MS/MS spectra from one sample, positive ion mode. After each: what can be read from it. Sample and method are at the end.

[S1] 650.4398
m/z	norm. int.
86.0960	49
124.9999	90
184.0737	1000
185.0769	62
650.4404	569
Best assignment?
Main product ions: 184.0737 C5H15NO4P+, 124.9999 C2H6O4P+, 86.0960 C5H12N+. Tentatively the lipid PC 25:1;O (C33H64NO9P, [M+H]+). Confidence 0.54. Retention time: 8.8 min.

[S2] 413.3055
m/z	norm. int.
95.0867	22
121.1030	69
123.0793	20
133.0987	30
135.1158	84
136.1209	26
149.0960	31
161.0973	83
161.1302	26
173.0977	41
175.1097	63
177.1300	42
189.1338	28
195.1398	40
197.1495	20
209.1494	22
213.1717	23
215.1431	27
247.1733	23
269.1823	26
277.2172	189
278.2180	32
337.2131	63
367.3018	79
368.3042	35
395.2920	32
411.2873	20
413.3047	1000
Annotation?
Fragments: 277.2172 C18H29O2+, 149.0960 C10H13O+. Tentative composition C27H41O3+. Retention time: 8.8 min.

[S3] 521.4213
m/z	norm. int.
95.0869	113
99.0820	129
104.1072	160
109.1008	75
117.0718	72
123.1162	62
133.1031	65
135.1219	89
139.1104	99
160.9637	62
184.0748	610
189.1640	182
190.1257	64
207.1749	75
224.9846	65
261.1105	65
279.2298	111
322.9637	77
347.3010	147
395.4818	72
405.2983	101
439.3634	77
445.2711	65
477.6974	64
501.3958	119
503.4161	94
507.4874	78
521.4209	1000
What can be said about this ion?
Small ions: 123.1162 C9H15+, 109.1008 C8H13+, 104.1072 C5H14NO+. Retention time: 8.9 min.

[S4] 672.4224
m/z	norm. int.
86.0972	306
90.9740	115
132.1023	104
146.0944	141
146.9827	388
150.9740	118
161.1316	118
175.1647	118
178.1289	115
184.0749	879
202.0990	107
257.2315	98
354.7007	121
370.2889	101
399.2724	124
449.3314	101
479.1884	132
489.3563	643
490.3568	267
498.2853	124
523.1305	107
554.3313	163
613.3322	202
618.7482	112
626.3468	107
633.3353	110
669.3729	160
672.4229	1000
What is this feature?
Peaks explained: 498.2853 C22H45NO9P+, 184.0749 C12H10NO+, 161.1316 C12H17+, 146.9827 C2H5NaO4P+, 146.0944 C8H13NNa+, 86.0972 C5H12N+. Tentative composition C33H64NNaO9P+. Confidence 0.74. Retention time: 8.8 min.

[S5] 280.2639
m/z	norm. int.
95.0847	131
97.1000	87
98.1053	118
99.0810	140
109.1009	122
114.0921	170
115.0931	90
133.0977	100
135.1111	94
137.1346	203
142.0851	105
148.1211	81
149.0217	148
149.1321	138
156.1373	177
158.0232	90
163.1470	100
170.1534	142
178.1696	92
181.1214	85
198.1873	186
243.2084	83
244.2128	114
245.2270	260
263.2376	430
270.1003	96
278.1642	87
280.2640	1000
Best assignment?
Mass differences fit NH3 to 263.2376, H2O + NH3 to 245.2270. Tentatively the lipid FA 18:2 amide (C18H33NO, [M+H]+). Retention time: 8.8 min.

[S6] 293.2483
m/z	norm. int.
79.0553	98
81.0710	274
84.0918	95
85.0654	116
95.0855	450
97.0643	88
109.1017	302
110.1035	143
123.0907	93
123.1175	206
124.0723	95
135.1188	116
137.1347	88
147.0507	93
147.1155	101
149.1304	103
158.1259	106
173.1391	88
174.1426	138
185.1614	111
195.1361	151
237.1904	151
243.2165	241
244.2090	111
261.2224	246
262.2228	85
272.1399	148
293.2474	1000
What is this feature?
Mass differences fit CH4O to 261.2224. Peaks explained: 109.1017 C8H13+, 95.0855 C7H11+. Ion formula C19H33O2+; adduct and structure open. Retention time: 8.8 min.

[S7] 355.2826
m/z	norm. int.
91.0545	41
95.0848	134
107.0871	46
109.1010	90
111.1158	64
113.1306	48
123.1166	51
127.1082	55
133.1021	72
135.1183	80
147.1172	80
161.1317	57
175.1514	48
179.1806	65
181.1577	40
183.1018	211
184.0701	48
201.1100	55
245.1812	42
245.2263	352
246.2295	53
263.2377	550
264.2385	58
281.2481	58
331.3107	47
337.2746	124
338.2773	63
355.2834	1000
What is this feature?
Tentatively the lipid MG 18:2 (C21H38O4, [M+H]+). This scan alone may not settle the call. Confidence 0.66. Retention time: 8.9 min.

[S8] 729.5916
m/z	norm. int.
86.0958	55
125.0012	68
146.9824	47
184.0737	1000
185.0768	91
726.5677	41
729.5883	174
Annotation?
Tentatively the lipid SM 36:2;O2 (C41H81N2O6P, [M+H]+). This scan alone may not settle the call. Confidence 0.69. Retention time: 8.8 min.

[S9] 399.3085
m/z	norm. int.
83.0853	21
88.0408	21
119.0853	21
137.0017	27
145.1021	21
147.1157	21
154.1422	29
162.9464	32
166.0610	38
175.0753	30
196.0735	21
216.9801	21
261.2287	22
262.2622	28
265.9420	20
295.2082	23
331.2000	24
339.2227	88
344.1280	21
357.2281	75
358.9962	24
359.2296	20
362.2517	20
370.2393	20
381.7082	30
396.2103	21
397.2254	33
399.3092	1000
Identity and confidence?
Small ions: 119.0853 C9H11+, 83.0853 C6H11+. Retention time: 8.9 min.

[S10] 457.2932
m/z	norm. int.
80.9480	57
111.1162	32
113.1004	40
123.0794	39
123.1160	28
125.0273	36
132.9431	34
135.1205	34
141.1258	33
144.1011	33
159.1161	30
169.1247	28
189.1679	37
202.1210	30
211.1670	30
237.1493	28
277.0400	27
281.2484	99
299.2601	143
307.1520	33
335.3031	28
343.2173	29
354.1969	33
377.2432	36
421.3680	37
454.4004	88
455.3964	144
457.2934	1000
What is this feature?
Small ions: 159.1161 C12H15+, 111.1162 C8H15+. Retention time: 8.8 min.

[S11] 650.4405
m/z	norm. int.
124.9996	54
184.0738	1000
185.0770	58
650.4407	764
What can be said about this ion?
Tentatively the lipid PC 25:1;O (C33H64NO9P, [M+H]+). Confidence 0.54. Retention time: 8.8 min.

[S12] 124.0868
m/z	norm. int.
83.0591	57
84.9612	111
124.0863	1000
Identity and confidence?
Ion formula C6H10N3+; adduct and structure open. This scan alone may not settle the call. Retention time: 8.7 min.

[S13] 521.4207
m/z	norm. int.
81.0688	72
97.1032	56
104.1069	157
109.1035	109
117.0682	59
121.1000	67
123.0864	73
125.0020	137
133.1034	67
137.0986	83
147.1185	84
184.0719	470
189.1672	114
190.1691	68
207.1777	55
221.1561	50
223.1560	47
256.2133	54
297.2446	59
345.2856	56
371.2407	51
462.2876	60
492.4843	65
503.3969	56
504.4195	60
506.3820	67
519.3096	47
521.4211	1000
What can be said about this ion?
Small ions: 104.1069 C5H14NO+. Retention time: 8.9 min.

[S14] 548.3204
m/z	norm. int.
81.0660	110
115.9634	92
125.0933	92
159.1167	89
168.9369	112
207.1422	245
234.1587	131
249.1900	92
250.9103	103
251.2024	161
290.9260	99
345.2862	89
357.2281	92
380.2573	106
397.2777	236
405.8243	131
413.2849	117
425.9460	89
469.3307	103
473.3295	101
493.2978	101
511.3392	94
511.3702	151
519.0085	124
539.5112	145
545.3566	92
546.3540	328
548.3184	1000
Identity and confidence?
Small ions: 159.1167 C12H15+. Retention time: 8.8 min.

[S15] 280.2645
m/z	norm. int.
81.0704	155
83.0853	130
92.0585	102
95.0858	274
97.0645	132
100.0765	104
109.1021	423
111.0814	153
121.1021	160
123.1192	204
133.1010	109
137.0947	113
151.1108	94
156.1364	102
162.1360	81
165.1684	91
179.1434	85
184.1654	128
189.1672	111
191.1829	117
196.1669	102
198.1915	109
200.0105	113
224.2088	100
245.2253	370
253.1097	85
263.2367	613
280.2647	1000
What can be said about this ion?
Mass differences fit NH3 to 263.2367. Fragments: 263.2367 C18H31O+, 245.2253 C18H29+, 109.1021 C8H13+. Tentatively the lipid FA 18:2 amide (C18H33NO, [M+H]+). Confidence 0.56. Retention time: 8.7 min.

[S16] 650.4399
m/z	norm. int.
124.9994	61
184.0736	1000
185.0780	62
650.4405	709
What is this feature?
Tentatively the lipid PC 25:1;O (C33H64NO9P, [M+H]+). Confidence 0.54. Retention time: 8.8 min.

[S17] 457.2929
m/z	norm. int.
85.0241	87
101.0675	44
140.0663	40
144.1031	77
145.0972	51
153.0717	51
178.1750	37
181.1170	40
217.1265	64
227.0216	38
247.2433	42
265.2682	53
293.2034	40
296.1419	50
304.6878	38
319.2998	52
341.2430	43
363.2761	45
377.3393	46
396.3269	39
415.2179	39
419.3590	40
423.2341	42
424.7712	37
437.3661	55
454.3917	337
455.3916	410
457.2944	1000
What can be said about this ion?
Small ions: 145.0972 C6H13N2O2+. Retention time: 8.8 min.

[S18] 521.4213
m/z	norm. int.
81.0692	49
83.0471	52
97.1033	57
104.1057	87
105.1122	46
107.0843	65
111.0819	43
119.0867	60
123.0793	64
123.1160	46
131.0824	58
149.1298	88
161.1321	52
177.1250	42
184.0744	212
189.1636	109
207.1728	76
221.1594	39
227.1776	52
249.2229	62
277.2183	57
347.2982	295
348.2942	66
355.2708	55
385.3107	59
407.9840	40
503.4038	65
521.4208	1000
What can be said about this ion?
Small ions: 161.1321 C12H17+, 81.0692 C6H9+. Retention time: 8.9 min.

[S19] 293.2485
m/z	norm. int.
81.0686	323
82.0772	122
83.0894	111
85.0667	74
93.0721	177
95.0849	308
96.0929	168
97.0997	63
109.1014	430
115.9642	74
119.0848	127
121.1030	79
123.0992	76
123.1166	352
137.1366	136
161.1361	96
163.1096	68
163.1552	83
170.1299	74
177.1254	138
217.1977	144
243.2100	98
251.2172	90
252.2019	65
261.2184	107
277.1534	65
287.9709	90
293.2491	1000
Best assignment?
Ion formula C19H33O2+; adduct and structure open. Retention time: 8.7 min.

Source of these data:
Organism: Homo sapiens
Instrument: maXis 4G
Preparation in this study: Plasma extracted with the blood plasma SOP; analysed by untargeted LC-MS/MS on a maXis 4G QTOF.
Material: blood plasma
Clinical group: liver cirrhosis
Dataset: Nobel twin study blood plasma
Keywords: blood, serum, twins, NAFLD, Cirrhosis
